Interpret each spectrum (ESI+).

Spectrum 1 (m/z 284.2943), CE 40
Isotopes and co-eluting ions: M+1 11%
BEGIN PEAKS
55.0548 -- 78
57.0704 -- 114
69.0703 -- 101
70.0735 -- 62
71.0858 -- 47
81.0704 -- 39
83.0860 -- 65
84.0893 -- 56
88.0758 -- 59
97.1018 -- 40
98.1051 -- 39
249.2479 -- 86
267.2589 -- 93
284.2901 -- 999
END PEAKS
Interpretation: Small ions: 97.1018 C7H13+, 88.0758 C4H10NO+, 83.0860 C6H11+, 81.0704 C6H9+, 71.0858 C5H11+, 69.0703 C5H9+, 57.0704 C4H9+, 55.0548 C4H7+. Observed at 6.5 min.

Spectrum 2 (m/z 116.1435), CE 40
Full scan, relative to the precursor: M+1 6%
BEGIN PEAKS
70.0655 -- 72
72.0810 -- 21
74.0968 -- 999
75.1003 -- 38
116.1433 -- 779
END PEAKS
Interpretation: Ion C7H18N+, likely [M+H]+ of C7H17N; structure open. Class: Organonitrogen compounds. Observed at 6.5 min.
Fragment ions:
- 116.1433: C7H18N+ (precursor)
- 74.0968: C4H12N+ (loss of C3H6)
Possible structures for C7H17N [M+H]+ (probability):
- Butylisopropylamine, CCCCNC(C)C (17%)
- methanidyl(dipropyl)azanium, [CH2-][NH+](CCC)CCC (3%)
- something else (80%)

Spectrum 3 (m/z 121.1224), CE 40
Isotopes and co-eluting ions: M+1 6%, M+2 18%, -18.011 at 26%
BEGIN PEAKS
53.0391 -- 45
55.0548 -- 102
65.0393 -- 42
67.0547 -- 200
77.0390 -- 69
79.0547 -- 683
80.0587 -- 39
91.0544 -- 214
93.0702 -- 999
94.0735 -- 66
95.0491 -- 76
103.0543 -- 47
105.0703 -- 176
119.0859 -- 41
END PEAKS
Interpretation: Not annotated. Observed at 6.5 min.

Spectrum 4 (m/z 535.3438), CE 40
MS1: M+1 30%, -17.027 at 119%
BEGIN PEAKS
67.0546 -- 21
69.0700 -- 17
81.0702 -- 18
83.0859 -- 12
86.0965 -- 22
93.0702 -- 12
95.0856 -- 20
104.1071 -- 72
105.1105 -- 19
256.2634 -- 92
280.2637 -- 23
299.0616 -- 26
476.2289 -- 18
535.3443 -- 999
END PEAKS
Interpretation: Small ions: 104.1071 C5H14NO+, 95.0856 C7H11+, 93.0702 C7H9+, 86.0965 C5H12N+, 83.0859 C6H11+, 81.0702 C6H9+, 69.0700 C5H9+, 67.0546 C5H7+. Observed at 6.5 min.

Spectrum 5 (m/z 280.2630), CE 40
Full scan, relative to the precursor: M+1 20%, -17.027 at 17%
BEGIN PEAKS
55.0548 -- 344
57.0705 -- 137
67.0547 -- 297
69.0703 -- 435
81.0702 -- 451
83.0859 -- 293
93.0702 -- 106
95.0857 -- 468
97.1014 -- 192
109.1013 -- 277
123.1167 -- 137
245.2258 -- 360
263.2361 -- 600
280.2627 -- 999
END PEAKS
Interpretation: The ion is C18H34NO+. Class: Fatty Acyls. May be an in-source fragment. Observed at 6.5 min.
Fragment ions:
- 280.2627: C18H34NO+ (precursor)
- 245.2258: C18H29+ (loss of H2O + NH3)
- 123.1167: C9H15+
- 109.1013: C8H13+
- 97.1014: C7H13+
- 95.0857: C7H11+
- 93.0702: C7H9+
- 83.0859: C6H11+
- 81.0702: C6H9+
- 69.0703: C5H9+
- 67.0547: C5H7+
- 57.0705: C4H9+
- 55.0548: C4H7+

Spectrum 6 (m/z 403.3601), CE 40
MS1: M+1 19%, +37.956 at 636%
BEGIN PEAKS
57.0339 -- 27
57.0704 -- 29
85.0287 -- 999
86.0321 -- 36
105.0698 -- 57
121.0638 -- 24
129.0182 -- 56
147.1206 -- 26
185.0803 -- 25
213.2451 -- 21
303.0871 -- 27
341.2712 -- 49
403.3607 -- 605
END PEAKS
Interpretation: Small ions: 105.0698 C8H9+, 85.0287 C4H5O2+. Observed at 6.5 min.

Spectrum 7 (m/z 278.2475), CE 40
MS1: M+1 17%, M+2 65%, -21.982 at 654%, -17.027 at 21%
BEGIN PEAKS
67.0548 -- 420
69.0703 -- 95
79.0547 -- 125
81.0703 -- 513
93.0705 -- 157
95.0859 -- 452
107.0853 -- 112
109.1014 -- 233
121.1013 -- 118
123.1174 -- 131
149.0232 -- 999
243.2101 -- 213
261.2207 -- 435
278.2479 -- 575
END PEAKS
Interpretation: Ion formula probably C18H32NO+. Observed at 6.5 min.
Fragment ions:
- 278.2479: C18H32NO+ (precursor)
- 261.2207: C18H29O+ (loss of NH3)
- 243.2101: C18H27+ (loss of H2O + NH3)
- 123.1174: C9H15+
- 121.1013: C9H13+
- 109.1014: C8H13+
- 107.0853: C8H11+
- 95.0859: C7H11+
- 93.0705: C7H9+
- 81.0703: C6H9+
- 79.0547: C6H7+
- 69.0703: C5H9+
- 67.0548: C5H7+

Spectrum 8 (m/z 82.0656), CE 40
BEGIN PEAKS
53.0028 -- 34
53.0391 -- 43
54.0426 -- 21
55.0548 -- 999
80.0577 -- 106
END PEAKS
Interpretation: Ion formula probably C5H8N+. Observed at 6.5 min.
Fragment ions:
- 55.0548: C4H7+ (loss of HCN)
- 53.0391: C4H5+ (loss of CH3N)

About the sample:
Organism or sample type: Homo sapiens
Acquired on: Thermo Q Exactive HF-X Orbitrap
Run details: material: gastric cancer cells; method: positive ion mode; genotype: ESRP1 knockdown (shRNA); strain: SNU-668 Erastin-resistant; sample source: siESRP1_3; treatment: Knockout
Data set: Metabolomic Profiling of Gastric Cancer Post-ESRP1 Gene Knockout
